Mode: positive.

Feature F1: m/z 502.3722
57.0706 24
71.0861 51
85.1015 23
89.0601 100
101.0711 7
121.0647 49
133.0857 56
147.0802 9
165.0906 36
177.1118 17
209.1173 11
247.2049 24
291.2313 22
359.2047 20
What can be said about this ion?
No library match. No confident formula. Low-mass fragments fit 101.0711 C4H9N2O+, 89.0601 C4H9O2+, 85.1015 C6H13+, 71.0861 C5H11+, 57.0706 C4H9+. RT = 18.9 min

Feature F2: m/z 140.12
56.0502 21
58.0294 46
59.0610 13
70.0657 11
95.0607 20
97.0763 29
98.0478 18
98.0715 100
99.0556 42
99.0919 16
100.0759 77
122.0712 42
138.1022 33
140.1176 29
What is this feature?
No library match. No confident formula. Low-mass fragments fit 99.0919 C5H11N2+, 98.0715 C4H8N3+, 97.0763 C5H9N2+, 95.0607 C5H7N2+, 70.0657 C4H8N+, 59.0610 C2H7N2+, 56.0502 C3H6N+. RT = 19.0 min

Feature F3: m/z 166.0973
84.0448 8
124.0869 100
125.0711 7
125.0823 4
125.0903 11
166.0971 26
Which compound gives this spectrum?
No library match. No confident formula. Low-mass fragments fit 125.0711 C6H9N2O+, 124.0869 C6H10N3+, 84.0448 C4H6NO+. RT = 19.0 min

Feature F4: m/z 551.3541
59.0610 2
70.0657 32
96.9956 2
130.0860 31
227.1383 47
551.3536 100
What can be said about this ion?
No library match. No confident formula. Low-mass fragments fit 70.0657 C4H8N+. RT = 19.0 min

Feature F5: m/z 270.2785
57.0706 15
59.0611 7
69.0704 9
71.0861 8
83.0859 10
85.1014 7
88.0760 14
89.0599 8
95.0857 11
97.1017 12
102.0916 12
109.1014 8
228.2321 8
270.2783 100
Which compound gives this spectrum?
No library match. No confident formula. Low-mass fragments fit 102.0916 C5H12NO+, 97.1017 C7H13+, 88.0760 C4H10NO+, 85.1014 C6H13+, 83.0859 C6H11+, 71.0861 C5H11+, 69.0704 C5H9+, 59.0611 C2H7N2+, 57.0706 C4H9+. RT = 19.0 min

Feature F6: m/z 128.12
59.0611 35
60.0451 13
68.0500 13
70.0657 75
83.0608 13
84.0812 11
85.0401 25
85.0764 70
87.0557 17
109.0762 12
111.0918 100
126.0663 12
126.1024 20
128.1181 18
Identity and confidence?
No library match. No confident formula. Low-mass fragments fit 126.1024 C6H12N3+, 111.0918 C6H11N2+, 85.0764 C4H9N2+, 84.0812 C5H10N+, 83.0608 C4H7N2+, 70.0657 C4H8N+, 68.0500 C4H6N+, 59.0611 C2H7N2+. RT = 19.0 min

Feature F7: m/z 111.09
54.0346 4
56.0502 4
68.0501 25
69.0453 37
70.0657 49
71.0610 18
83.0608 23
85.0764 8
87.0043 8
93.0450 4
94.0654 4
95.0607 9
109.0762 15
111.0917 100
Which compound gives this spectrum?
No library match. No confident formula. Low-mass fragments fit 109.0762 C6H9N2+, 95.0607 C5H7N2+, 94.0654 C6H8N+. RT = 19.0 min

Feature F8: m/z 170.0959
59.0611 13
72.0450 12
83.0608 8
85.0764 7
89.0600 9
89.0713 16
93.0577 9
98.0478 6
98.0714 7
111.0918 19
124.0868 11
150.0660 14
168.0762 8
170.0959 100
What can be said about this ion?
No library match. No confident formula. RT = 19.0 min

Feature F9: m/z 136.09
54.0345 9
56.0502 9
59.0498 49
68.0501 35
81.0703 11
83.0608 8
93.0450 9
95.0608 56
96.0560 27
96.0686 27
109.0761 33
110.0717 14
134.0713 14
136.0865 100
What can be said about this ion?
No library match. No confident formula. Low-mass fragments fit 81.0703 C6H9+. RT = 19.0 min

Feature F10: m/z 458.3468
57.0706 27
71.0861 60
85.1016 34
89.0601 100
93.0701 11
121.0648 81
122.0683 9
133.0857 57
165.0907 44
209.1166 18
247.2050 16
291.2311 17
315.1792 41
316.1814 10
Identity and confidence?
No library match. No confident formula. Low-mass fragments fit 121.0648 C8H9O+, 93.0701 C7H9+, 89.0601 C4H9O2+, 85.1016 C6H13+, 71.0861 C5H11+, 57.0706 C4H9+. RT = 19.0 min

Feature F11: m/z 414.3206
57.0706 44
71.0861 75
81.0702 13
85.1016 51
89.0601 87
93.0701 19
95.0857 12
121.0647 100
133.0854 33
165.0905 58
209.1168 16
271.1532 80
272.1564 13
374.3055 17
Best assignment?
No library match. No confident formula. Low-mass fragments fit 95.0857 C7H11+, 93.0701 C7H9+, 89.0601 C4H9O2+, 85.1016 C6H13+, 81.0702 C6H9+, 71.0861 C5H11+, 57.0706 C4H9+. RT = 19.1 min

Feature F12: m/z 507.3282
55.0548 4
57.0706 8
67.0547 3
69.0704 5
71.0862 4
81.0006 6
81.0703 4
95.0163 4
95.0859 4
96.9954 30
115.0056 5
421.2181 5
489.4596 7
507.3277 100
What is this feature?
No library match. No confident formula. Low-mass fragments fit 95.0859 C7H11+, 81.0703 C6H9+, 71.0862 C5H11+, 69.0704 C5H9+, 67.0547 C5H7+, 57.0706 C4H9+, 55.0548 C4H7+. RT = 19.1 min

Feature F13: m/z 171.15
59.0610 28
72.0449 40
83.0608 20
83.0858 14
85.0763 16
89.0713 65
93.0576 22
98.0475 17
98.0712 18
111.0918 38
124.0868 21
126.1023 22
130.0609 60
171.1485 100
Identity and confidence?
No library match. No confident formula. Low-mass fragments fit 111.0918 C6H11N2+, 89.0713 C3H9N2O+, 85.0763 C4H9N2+, 83.0858 C6H11+, 83.0608 C4H7N2+, 72.0449 C3H6NO+, 59.0610 C2H7N2+. RT = 19.1 min

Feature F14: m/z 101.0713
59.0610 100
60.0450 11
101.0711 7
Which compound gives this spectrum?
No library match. No confident formula. Low-mass fragments fit 60.0450 C2H6NO+, 59.0610 C2H7N2+. RT = 19.1 min

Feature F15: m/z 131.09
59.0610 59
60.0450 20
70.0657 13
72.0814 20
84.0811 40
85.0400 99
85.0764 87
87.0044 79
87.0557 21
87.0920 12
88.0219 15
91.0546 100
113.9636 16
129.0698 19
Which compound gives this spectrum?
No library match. No confident formula. RT = 19.1 min

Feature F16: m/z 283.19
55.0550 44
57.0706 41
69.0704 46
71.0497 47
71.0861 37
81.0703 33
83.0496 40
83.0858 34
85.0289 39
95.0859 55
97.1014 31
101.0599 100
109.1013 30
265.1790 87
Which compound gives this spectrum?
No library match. No confident formula. Low-mass fragments fit 109.1013 C8H13+, 101.0599 C5H9O2+, 97.1014 C7H13+, 95.0859 C7H11+, 85.0289 C4H5O2+, 83.0858 C6H11+, 83.0496 C5H7O+, 81.0703 C6H9+, 71.0861 C5H11+, 71.0497 C4H7O+, 69.0704 C5H9+, 57.0706 C4H9+, 55.0550 C4H7+. RT = 19.1 min

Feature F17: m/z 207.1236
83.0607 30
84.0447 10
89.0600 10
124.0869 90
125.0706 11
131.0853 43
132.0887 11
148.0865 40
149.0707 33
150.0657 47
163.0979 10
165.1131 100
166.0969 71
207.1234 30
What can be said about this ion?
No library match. No confident formula. Low-mass fragments fit 131.0853 C10H11+, 124.0869 C6H10N3+, 89.0600 C4H9O2+, 84.0447 C4H6NO+, 83.0607 C4H7N2+. RT = 19.1 min

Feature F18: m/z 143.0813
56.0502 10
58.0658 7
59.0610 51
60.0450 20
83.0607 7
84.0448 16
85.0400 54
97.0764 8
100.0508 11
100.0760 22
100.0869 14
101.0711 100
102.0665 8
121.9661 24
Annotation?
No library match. No confident formula. Low-mass fragments fit 102.0665 C3H8N3O+, 101.0711 C4H9N2O+, 100.0760 C5H10NO+, 100.0508 C3H6N3O+, 97.0764 C5H9N2+, 85.0400 C3H5N2O+, 84.0448 C4H6NO+, 83.0607 C4H7N2+, 60.0450 C2H6NO+, 59.0610 C2H7N2+, 58.0658 C3H8N+, 56.0502 C3H6N+. RT = 19.1 min

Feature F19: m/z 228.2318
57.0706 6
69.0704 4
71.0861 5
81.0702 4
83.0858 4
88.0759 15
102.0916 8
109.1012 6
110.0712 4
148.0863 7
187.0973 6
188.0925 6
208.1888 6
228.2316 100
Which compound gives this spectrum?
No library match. No confident formula. Low-mass fragments fit 102.0916 C5H12NO+, 88.0759 C4H10NO+, 83.0858 C6H11+, 71.0861 C5H11+, 69.0704 C5H9+, 57.0706 C4H9+. RT = 19.1 min

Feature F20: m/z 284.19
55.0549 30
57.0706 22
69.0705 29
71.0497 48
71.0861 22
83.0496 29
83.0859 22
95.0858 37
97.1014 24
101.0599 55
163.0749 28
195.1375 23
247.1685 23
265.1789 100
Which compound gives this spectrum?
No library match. No confident formula. Low-mass fragments fit 97.1014 C7H13+, 95.0858 C7H11+, 83.0859 C6H11+, 83.0496 C5H7O+, 71.0861 C5H11+, 71.0497 C4H7O+, 69.0705 C5H9+, 57.0706 C4H9+, 55.0549 C4H7+. RT = 19.2 min

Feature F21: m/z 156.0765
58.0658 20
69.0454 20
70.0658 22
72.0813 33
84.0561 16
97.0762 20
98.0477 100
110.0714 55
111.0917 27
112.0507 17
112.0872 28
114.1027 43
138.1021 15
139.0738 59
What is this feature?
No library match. No confident formula. Low-mass fragments fit 112.0872 C5H10N3+, 112.0507 C4H6N3O+, 110.0714 C5H8N3+, 97.0762 C5H9N2+, 84.0561 C3H6N3+, 72.0813 C4H10N+, 70.0658 C4H8N+, 69.0454 C3H5N2+, 58.0658 C3H8N+. RT = 19.2 min

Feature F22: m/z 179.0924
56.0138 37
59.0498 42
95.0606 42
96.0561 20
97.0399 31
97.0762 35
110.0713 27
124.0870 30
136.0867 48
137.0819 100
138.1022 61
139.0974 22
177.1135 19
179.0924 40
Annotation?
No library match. No confident formula. Low-mass fragments fit 136.0867 C7H10N3+, 124.0870 C6H10N3+, 110.0713 C5H8N3+, 97.0762 C5H9N2+, 97.0399 C4H5N2O+, 96.0561 C4H6N3+, 95.0606 C5H7N2+, 59.0498 C3H7O+, 56.0138 C2H2NO+. RT = 19.2 min

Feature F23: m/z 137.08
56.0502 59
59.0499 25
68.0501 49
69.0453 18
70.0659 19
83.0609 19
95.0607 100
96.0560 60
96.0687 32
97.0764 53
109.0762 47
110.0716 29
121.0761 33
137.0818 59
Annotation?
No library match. No confident formula. Low-mass fragments fit 83.0609 C4H7N2+, 70.0659 C4H8N+, 69.0453 C3H5N2+, 68.0501 C4H6N+, 59.0499 C3H7O+, 56.0502 C3H6N+. RT = 19.2 min

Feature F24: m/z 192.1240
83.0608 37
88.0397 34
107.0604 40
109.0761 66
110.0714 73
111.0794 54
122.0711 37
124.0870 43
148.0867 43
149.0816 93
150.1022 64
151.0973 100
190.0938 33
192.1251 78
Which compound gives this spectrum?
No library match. No confident formula. Low-mass fragments fit 148.0867 C8H10N3+, 124.0870 C6H10N3+, 122.0711 C6H8N3+, 110.0714 C5H8N3+, 109.0761 C6H9N2+, 107.0604 C6H7N2+, 88.0397 C3H6NO2+, 83.0608 C4H7N2+. RT = 19.2 min

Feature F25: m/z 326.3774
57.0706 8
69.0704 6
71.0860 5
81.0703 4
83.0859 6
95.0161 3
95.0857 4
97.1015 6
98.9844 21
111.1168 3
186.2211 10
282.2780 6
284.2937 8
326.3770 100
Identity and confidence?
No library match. No confident formula. Low-mass fragments fit 111.1168 C8H15+, 97.1015 C7H13+, 95.0857 C7H11+, 83.0859 C6H11+, 81.0703 C6H9+, 71.0860 C5H11+, 69.0704 C5H9+, 57.0706 C4H9+. RT = 19.2 min

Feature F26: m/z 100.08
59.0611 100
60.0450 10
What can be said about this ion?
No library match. No confident formula. RT = 19.2 min

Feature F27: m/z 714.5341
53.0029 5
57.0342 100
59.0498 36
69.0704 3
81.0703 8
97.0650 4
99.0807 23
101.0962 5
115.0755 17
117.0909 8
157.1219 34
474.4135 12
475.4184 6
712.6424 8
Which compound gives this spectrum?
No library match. No confident formula. Low-mass fragments fit 115.0755 C6H11O2+, 101.0962 C6H13O+, 99.0807 C6H11O+, 81.0703 C6H9+, 59.0498 C3H7O+, 57.0342 C3H5O+. RT = 19.2 min

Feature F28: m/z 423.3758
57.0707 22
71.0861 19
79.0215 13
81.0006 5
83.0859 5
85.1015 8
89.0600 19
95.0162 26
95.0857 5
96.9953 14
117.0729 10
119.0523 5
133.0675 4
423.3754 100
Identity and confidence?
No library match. No confident formula. Low-mass fragments fit 95.0857 C7H11+, 89.0600 C4H9O2+, 85.1015 C6H13+, 83.0859 C6H11+, 71.0861 C5H11+, 57.0707 C4H9+. RT = 19.3 min

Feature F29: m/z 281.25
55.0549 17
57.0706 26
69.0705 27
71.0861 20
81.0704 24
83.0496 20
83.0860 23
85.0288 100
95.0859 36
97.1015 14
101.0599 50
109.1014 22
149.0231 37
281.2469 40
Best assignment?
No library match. No confident formula. Low-mass fragments fit 81.0704 C6H9+, 71.0861 C5H11+, 69.0705 C5H9+, 57.0706 C4H9+, 55.0549 C4H7+. RT = 19.3 min

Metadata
Organism: Streptomyces griseoflavus
MS platform: Q Exactive
Preparation in this study: LC-purified hormaomycin analysed on a Q Exactive mass spectrometer.
Method: Q Exactive
Strain: W384
Material: hormaomycin (LC purified)
Run type: standard
Dataset: hormaomycin (Streptomyces griseoflavus W384)
Repository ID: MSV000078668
